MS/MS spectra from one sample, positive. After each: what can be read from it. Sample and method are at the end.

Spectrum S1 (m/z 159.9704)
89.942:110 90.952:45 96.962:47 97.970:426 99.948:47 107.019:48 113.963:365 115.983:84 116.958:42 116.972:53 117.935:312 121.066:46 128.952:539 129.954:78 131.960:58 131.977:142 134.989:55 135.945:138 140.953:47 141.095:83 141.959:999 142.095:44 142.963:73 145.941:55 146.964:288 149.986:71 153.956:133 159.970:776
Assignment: Reads as inorganic or metal-containing ion. (p = 0.80). Retention 14.7 min.

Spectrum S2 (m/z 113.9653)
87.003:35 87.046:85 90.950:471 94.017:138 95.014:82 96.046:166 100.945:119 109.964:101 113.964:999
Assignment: Reads as inorganic or metal-containing ion. A better scan would help confirm this. (p = 0.74). Retention 14.5 min.

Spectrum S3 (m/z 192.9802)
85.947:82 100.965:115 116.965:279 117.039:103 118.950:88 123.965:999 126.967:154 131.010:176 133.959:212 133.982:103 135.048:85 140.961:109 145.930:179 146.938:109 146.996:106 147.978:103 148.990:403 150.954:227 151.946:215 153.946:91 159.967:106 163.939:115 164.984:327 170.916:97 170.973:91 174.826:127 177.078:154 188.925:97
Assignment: Reads as inorganic or metal-containing ion. (p = 0.65). Retention 14.8 min.

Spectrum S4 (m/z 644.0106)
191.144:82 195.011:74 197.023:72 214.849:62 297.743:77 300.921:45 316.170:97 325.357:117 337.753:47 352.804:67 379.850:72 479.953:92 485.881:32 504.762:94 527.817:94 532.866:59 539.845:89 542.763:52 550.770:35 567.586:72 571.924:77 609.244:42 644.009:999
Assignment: Reads as inorganic or metal-containing ion. (p = 0.65). Retention 14.7 min.

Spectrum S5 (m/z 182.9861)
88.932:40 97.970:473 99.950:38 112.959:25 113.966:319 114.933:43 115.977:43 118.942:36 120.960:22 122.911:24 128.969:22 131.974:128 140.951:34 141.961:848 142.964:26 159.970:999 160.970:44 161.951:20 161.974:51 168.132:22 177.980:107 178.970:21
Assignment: Reads as inorganic or metal-containing ion. (p = 0.80). Retention 14.7 min.

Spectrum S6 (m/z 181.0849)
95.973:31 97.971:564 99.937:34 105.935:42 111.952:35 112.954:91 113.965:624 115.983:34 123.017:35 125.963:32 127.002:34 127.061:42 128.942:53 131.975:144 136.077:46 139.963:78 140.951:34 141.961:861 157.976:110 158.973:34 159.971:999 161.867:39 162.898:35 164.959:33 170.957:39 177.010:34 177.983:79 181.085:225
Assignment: Reads as inorganic or metal-containing ion. (p = 0.80). Retention 14.5 min.

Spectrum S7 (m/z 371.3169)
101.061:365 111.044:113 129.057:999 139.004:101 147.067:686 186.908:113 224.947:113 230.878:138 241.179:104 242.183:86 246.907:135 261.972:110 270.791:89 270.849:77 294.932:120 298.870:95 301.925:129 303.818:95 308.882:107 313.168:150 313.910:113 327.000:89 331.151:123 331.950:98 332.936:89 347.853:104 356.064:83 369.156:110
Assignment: Tentative composition C22H43O4+. Much of the strong signal is not assigned to this ion. Retention 14.8 min.

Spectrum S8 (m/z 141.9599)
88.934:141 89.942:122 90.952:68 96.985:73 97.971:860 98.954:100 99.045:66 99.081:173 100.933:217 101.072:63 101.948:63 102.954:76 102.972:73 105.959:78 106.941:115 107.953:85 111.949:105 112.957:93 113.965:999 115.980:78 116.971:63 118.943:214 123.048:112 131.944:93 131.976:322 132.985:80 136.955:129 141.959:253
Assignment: Reads as inorganic or metal-containing ion. (p = 0.80). Retention 14.5 min.

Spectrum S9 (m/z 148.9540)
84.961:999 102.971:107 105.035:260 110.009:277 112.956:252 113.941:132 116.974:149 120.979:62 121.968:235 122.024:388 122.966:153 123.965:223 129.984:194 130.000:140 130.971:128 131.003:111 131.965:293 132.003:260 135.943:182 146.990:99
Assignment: Reads as inorganic or metal-containing ion. (p = 0.65). Retention 14.9 min.

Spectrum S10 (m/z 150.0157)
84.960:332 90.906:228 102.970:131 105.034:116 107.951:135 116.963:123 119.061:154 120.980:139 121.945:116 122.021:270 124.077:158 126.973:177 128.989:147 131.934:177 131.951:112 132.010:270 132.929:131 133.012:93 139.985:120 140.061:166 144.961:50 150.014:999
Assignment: Reads as inorganic or metal-containing ion. (p = 0.65). Retention 14.7 min.

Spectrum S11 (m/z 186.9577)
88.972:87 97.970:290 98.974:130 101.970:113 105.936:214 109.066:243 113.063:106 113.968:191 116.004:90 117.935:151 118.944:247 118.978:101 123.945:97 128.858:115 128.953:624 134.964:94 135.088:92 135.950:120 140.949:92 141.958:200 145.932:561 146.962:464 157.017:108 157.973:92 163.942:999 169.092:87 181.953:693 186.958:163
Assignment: Reads as inorganic or metal-containing ion. (p = 0.80). Retention 14.5 min.

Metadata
Mass spectrometer: maXis 4G
Study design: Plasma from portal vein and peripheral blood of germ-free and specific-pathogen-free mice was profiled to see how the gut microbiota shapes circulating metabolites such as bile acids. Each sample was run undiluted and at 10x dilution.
Run type: blank
Data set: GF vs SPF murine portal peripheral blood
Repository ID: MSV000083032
